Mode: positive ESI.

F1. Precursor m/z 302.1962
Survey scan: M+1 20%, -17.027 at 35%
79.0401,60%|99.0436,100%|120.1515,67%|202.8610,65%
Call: Best ion formula, uncertain: C15H28NO5+. It comes off at 28.9 min. Energy setting: 30.

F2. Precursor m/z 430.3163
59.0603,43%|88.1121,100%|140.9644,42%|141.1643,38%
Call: Best ion formula, uncertain: C23H44NO6+. A better scan would help confirm this. The spectrum may be mixed. It comes off at 28.9 min. Energy setting: 30.
Annotated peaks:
  141.1643 C10H21+
  88.1121 C5H14N+

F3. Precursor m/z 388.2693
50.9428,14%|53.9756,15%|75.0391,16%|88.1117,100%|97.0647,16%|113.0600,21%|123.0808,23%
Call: Best ion formula, uncertain: C20H38NO6+. The spectrum may be mixed. It comes off at 28.9 min. Energy setting: 30.
Annotated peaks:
  123.0808 C8H11O+
  113.0600 C6H9O2+
  97.0647 C6H9O+
  88.1117 C5H14N+

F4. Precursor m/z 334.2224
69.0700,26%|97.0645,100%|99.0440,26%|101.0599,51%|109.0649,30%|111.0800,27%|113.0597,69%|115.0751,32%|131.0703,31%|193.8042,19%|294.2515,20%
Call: C16H32NO6+; most likely C16H28O6 as [M+NH4]+. No structure assigned. The spectrum may be mixed. It comes off at 28.9 min. Energy setting: 30.
Annotated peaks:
  131.0703 C6H11O3+
  115.0751 C6H11O2+
  113.0597 C6H9O2+
  111.0800 C7H11O+
  109.0649 C7H9O+
  101.0599 C5H9O2+
  99.0440 C5H7O2+
  97.0645 C6H9O+
  69.0700 C5H9+

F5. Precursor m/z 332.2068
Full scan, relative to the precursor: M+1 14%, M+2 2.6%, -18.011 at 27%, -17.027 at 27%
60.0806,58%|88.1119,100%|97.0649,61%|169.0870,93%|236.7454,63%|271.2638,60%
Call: Best ion formula, uncertain: C16H30NO6+. A better scan would help confirm this. It comes off at 28.9 min. Energy setting: 30.
Annotated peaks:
  97.0649 C6H9O+
  88.1119 C5H14N+
  60.0806 C3H10N+

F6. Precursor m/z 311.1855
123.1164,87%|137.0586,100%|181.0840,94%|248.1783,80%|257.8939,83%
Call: Best ion formula, uncertain: C17H27O5+. Another ion of the same compound would help confirm this. The spectrum may be mixed. It comes off at 28.9 min. Energy setting: 30.

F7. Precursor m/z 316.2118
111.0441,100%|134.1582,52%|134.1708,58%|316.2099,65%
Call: Ion formula C16H30NO5+; adduct and structure open. A better scan would help confirm this. The spectrum may be mixed. It comes off at 28.9 min. Energy setting: 30.

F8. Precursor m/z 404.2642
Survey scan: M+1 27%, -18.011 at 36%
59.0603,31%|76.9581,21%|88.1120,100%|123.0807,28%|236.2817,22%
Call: Best ion formula, uncertain: C20H38NO7+. A better scan would help confirm this. It comes off at 28.9 min. Energy setting: 30.
Annotated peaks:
  123.0807 C8H11O+
  88.1120 C5H14N+

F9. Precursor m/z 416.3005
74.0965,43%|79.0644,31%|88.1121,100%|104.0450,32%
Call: Best ion formula, uncertain: C22H42NO6+. A better scan would help confirm this. The spectrum may be mixed. It comes off at 28.9 min. Energy setting: 30.
Annotated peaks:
  88.1121 C5H14N+
  74.0965 C4H12N+

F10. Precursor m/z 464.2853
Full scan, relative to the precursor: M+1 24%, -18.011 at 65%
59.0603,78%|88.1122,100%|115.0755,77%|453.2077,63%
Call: Best ion formula, uncertain: C22H42NO9+. A better scan would help confirm this. It comes off at 28.9 min. Energy setting: 30.
Annotated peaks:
  115.0755 C6H11O2+

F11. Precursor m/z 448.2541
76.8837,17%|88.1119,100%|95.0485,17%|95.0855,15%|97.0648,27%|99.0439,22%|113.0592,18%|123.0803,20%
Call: Low-mass fragments fit 123.0803 C8H11O+, 113.0592 C6H9O2+, 99.0439 C5H7O2+, 97.0648 C6H9O+, 95.0855 C7H11+, 95.0485 C6H7O+, 88.1119 C5H14N+. Formula: undetermined. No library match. The spectrum may be mixed. It comes off at 28.9 min. Energy setting: 30.

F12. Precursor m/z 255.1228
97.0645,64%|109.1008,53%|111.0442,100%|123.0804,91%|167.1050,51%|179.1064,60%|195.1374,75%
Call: Best ion formula, uncertain: C13H19O5+. A better scan would help confirm this. The spectrum may be mixed. It comes off at 28.9 min. Energy setting: 30.
Annotated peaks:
  179.1064 C11H15O2+
  123.0804 C8H11O+
  111.0442 C6H7O2+
  109.1008 C8H13+
  97.0645 C6H9O+

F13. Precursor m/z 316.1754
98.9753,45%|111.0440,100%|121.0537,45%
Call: Best ion formula, uncertain: C15H26NO6+. The spectrum may be mixed. It comes off at 28.9 min. Energy setting: 30.
Annotated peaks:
  111.0440 C6H7O2+

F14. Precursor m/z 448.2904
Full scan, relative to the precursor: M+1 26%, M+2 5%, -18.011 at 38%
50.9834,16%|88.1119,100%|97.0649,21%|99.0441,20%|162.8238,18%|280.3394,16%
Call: Best ion formula, uncertain: C22H42NO8+. It comes off at 28.9 min. Energy setting: 30.
Annotated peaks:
  99.0441 C5H7O2+
  97.0649 C6H9O+
  88.1119 C5H14N+

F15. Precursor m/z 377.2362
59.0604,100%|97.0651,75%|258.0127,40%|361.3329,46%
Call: Best ion formula, uncertain: C18H34NO7+. The selected precursor is its M+1 isotope peak. The spectrum may be mixed. It comes off at 28.9 min. Energy setting: 30.

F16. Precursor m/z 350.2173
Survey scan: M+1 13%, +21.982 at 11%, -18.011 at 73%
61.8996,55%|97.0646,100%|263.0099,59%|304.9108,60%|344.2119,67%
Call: Best ion formula, uncertain: C16H32NO7+. A better scan would help confirm this. Much of the strong signal is not assigned to this ion. It comes off at 28.9 min. Energy setting: 30.

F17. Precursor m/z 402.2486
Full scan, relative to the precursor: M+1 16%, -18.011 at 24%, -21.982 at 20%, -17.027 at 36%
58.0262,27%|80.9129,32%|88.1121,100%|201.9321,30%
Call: Best ion formula, uncertain: C20H36NO7+. A better scan would help confirm this. It comes off at 28.9 min. Energy setting: 30.
Annotated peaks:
  88.1121 C5H14N+

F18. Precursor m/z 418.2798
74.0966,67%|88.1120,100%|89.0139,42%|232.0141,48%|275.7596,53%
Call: Ion formula C21H40NO7+; adduct and structure open. A better scan would help confirm this. The spectrum may be mixed. It comes off at 28.9 min. Energy setting: 30.
Annotated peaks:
  88.1120 C5H14N+
  74.0966 C4H12N+

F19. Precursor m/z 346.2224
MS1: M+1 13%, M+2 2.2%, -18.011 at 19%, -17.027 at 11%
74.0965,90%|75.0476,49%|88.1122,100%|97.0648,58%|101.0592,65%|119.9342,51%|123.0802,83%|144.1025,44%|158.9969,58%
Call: Best ion formula, uncertain: C17H32NO6+. A better scan would help confirm this. It comes off at 28.9 min. Energy setting: 30.
Annotated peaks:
  144.1025 C7H14NO2+
  123.0802 C8H11O+
  101.0592 C5H9O2+
  97.0648 C6H9O+
  88.1122 C5H14N+
  74.0965 C4H12N+

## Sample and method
Organism or sample type: Caenorhabditis elegans
Instrument: Thermo Orbitrap ID-X Tribrid
Study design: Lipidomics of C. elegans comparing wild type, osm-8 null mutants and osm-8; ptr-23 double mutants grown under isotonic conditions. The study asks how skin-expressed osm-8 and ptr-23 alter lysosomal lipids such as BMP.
This injection: method: positive mode lipidomics, C18; time: day 1 adult; material: whole worms (day 1 adults); medium: NGM plates with OP50, 51 mM NaCl; genotype: osm-8(dr170) ptr-23(dr180) double mutant
Dataset: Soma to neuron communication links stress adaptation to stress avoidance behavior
